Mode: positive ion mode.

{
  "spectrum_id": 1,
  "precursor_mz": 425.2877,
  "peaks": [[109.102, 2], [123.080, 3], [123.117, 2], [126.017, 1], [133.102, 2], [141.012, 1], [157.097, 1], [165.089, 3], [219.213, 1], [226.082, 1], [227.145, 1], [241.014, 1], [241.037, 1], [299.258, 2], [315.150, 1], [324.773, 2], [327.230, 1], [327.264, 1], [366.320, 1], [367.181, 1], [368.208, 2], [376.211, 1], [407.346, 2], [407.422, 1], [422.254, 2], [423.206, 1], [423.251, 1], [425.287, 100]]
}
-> Tentative composition C22H42NaO6+. A better scan would help confirm this. RT 7.3 min.

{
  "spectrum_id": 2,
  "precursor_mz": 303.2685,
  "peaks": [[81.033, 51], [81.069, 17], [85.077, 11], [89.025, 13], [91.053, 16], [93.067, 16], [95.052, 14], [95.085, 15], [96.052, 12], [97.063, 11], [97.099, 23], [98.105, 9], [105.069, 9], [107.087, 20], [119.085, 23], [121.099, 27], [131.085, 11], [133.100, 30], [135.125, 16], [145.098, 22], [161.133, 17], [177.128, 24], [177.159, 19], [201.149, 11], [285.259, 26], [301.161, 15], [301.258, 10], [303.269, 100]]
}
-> Composition C21H35O+; not identified further. RT 7.3 min.

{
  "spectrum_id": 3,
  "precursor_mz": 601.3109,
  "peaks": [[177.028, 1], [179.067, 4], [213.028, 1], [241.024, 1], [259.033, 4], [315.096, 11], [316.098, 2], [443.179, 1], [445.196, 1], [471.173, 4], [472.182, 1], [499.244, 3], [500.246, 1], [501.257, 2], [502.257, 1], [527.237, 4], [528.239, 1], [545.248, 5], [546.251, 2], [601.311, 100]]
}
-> Likely formula C28H51O10P ([M+Na]+, ion C28H51NaO10P+). RT 7.3 min.
Peaks: 177.028 C4H11NaO4P+ | 179.067 C8H12NaO3+ | 213.028 C7H11NaO4P+ | 241.024 C8H11NaO5P+ | 259.033 C8H13NaO6P+ | 315.096 C12H21NaO6P+ | 443.179 C19H33NaO8P+ | 445.196 C19H35NaO8P+ | 471.173 C20H33NaO9P+ | 499.244 C25H40O8P+ | 501.257 C23H43NaO8P+ | 527.237 C24H41NaO9P+ (C4H10O lost) | 545.248 C24H43NaO10P+ (C4H8 lost) | 601.311 C28H51NaO10P+ (precursor)

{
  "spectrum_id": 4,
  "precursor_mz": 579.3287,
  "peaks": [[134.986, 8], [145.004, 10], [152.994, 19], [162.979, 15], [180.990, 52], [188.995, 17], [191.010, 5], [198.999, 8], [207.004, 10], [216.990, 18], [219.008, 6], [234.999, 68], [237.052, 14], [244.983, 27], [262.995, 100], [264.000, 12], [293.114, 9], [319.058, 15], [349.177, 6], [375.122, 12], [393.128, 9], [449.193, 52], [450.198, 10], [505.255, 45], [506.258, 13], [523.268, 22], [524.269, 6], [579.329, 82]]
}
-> Tentative composition C28H52O10P+. RT 7.3 min.
Peaks: 145.004 C5H6O3P+ | 152.994 C3H6O5P+ | 162.979 C4H4O5P+ | 180.990 C4H6O6P+ | 188.995 C6H6O5P+ | 191.010 C6H8O5P+ | 207.004 C6H8O6P+ | 216.990 C7H6O6P+ | 234.999 C7H8O7P+ | 237.052 C8H14O6P+ | 262.995 C8H8O8P+ | 293.114 C12H22O6P+ | 349.177 C16H30O6P+ | 449.193 C20H34O9P+ | 505.255 C24H42O9P+ (C4H10O lost) | 579.329 C28H52O10P+ (precursor)

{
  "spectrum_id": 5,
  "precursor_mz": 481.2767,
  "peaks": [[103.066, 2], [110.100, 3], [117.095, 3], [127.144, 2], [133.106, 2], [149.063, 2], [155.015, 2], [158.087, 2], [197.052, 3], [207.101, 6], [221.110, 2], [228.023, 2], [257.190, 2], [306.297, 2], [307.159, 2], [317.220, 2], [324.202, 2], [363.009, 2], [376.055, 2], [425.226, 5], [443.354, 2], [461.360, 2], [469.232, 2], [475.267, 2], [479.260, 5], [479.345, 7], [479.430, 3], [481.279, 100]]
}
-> Tentative composition C24H42NaO8+. Another ion of the same compound would help confirm this. RT 7.4 min.

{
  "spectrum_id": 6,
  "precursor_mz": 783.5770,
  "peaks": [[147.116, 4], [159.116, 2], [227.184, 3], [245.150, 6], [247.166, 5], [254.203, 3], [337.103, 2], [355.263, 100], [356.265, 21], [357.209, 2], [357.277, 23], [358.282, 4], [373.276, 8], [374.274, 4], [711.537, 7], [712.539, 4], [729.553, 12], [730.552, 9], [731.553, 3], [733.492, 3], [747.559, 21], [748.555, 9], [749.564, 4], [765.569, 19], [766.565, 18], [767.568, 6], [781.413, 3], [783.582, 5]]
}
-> Tentative composition C48H79O8+. A better scan would help confirm this. RT 7.4 min.
Peaks: 355.263 C24H35O2+ | 357.277 C24H37O2+ | 783.582 C48H79O8+ (precursor)

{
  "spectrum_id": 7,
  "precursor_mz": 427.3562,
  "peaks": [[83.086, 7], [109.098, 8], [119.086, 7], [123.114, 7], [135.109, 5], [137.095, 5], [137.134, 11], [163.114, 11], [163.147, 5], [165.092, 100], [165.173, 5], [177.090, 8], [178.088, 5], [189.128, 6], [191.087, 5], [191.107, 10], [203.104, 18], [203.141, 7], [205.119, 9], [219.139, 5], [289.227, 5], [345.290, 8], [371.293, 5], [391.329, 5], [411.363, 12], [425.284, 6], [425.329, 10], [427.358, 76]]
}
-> Likely formula C29H46O2 ([M+H]+, ion C29H47O2+). RT 7.4 min.

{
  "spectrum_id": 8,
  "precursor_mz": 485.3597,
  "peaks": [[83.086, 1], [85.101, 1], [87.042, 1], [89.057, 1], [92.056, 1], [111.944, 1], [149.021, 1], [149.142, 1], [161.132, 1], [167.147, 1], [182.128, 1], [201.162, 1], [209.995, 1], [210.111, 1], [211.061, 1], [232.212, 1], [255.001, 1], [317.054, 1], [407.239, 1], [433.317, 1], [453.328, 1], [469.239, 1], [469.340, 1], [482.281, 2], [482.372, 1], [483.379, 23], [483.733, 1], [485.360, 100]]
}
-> Composition C29H50NaO4+; not identified further. Another ion of the same compound would help confirm this. RT 7.4 min.

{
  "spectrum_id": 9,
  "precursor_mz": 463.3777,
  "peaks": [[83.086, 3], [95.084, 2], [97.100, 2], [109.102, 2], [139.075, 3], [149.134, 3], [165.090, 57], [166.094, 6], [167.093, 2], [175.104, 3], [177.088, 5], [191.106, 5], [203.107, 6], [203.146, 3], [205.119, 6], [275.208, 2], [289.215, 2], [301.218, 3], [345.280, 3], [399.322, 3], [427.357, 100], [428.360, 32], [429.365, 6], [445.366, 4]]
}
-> [M+H]+ of C29H50O4; a weak lead is Cc1c(C)c2c(c(C)c1O)CCC(C)(CCCC(C)CCCC(C)(O)CCCC(C)(C)O)O2 or something close to it. Class: Prenol lipids. RT 7.4 min.
Peaks: 165.090 C10H13O2+ | 191.106 C12H15O2+ | 203.107 C13H15O2+ | 427.357 C29H47O2+ (2 H2O lost) | 445.366 C29H49O3+ (H2O lost)
Ranked candidates for C29H50O4 [M+H]+: Cc1c(C)c2c(c(C)c1O)CCC(C)(CCCC(C)CCCC(C)(O)CCCC(C)(C)O)O2: 0.37 | CC1=C(C)C(=O)C(CCC(C)(O)CCCC(C)CCCC(C)CCCC(C)(C)O)=C(C)C1=O: 0.10 | Cc1c(C)c2c(c(C)c1O)CCC(C)(CCCC(C)CC(O)CC(C)CCCC(C)(C)O)O2: 0.09 | Cc1c(C)c2c(c(C)c1O)CC(O)C(C)(CCCC(C)CCCC(C)CCCC(C)CO)O2 (in silico): 0.04 | none of these: 0.40

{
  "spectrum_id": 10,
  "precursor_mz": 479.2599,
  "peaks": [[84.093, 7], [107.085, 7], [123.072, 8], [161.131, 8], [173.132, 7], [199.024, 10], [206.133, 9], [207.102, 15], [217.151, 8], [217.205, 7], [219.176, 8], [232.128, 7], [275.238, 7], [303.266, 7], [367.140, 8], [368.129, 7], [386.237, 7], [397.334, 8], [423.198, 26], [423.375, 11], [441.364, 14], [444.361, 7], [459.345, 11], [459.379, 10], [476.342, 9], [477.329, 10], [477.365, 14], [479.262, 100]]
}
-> Tentative composition C24H40NaO8+. A better scan would help confirm this. RT 7.4 min.

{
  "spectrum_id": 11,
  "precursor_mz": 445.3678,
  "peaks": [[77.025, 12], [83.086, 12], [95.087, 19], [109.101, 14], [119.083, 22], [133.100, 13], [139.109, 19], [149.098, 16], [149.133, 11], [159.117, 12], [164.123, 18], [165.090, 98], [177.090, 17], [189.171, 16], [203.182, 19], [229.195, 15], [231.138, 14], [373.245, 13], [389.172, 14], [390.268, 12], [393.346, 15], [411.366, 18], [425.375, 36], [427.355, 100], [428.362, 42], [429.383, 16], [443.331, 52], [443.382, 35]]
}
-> Composition C29H49O3+; not identified further. RT 7.4 min.

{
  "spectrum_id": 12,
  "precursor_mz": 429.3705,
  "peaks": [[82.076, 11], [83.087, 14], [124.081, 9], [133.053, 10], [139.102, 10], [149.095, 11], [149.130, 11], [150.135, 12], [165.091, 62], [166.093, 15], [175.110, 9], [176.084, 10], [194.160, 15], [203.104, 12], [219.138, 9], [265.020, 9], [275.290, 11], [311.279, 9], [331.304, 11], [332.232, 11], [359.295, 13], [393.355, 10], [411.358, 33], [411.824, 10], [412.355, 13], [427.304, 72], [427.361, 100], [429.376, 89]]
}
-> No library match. No formula scored well. Low-mass fragments fit 165.091 C10H13O2+. RT 7.4 min.

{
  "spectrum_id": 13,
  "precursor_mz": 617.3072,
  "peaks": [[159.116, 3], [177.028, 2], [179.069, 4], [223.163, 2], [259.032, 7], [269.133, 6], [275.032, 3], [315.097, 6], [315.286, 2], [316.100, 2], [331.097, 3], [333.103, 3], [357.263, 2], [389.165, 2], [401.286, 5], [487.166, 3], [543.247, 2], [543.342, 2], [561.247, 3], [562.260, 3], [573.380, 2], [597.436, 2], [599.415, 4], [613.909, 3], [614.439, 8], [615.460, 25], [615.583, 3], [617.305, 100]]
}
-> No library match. No formula scored well. Low-mass fragments fit 159.116 C12H15+. RT 7.4 min.

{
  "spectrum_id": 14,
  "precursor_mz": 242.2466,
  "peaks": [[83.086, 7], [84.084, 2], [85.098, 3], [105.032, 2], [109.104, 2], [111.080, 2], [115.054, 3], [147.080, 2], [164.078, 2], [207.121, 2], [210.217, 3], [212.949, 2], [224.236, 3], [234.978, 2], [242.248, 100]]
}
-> Composition C15H32NO+; not identified further. A better scan would help confirm this. RT 7.5 min.

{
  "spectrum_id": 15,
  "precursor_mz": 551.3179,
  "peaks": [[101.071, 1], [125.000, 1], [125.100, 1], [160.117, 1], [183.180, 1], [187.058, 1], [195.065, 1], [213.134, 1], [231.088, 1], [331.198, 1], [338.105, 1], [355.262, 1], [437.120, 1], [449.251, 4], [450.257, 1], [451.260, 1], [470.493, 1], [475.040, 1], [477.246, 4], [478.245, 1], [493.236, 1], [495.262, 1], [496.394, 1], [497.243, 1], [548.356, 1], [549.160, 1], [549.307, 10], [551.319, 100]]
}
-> Tentative composition C28H48NaO9+. Another ion of the same compound would help confirm this. RT 7.5 min.

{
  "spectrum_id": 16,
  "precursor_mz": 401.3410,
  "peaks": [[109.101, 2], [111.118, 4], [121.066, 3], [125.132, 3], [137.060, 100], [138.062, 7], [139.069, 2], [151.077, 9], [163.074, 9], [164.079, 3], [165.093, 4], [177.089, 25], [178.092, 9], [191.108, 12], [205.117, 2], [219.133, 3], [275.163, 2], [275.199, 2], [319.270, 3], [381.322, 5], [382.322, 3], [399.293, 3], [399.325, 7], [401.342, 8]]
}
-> Tentative composition C27H45O2+. A better scan would help confirm this. RT 7.5 min.
Peaks: 137.060 C8H9O2+ | 163.074 C10H11O2+ | 401.342 C27H45O2+ (precursor)

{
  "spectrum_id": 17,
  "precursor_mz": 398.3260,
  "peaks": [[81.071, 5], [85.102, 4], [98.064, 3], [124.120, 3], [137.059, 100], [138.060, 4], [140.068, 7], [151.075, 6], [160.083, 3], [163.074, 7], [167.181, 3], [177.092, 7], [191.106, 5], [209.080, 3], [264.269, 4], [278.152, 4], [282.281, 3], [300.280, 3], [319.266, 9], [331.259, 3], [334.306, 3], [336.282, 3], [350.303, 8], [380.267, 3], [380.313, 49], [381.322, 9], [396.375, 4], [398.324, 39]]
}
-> Composition C23H44NO4+; not identified further. A better scan would help confirm this. RT 7.5 min.
Peaks: 137.059 C8H9O2+ | 151.075 C9H11O2+ | 191.106 C12H15O2+ | 264.269 C18H34N+ | 350.303 C22H40NO2+ (CH4O2 lost) | 398.324 C23H44NO4+ (precursor)

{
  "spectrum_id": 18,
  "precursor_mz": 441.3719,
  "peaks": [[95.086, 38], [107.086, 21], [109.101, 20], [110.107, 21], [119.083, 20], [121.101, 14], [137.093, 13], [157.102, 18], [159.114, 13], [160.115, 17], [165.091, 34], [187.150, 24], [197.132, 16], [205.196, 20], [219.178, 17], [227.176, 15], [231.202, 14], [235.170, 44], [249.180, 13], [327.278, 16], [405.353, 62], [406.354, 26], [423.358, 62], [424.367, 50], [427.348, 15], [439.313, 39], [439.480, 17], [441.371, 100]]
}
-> Likely formula C30H48O2 ([M+H]+, ion C30H49O2+). RT 7.5 min.

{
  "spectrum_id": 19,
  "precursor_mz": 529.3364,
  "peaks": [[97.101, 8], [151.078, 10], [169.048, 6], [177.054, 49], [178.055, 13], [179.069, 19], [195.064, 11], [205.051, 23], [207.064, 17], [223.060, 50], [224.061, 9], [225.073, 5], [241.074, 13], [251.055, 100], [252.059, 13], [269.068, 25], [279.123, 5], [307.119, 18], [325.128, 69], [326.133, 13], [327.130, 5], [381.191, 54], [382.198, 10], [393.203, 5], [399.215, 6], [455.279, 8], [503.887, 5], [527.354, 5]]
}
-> Tentative composition C28H49O9+. RT 7.5 min.

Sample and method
Sample origin: Homo sapiens
Acquired on: maXis
Preparation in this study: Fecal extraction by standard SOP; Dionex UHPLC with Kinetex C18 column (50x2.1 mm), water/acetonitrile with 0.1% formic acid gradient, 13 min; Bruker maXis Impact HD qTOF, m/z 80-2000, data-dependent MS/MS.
Material: feces
Dataset: Danone fermentation study
Tags: fecal, fermentation, fermented foods
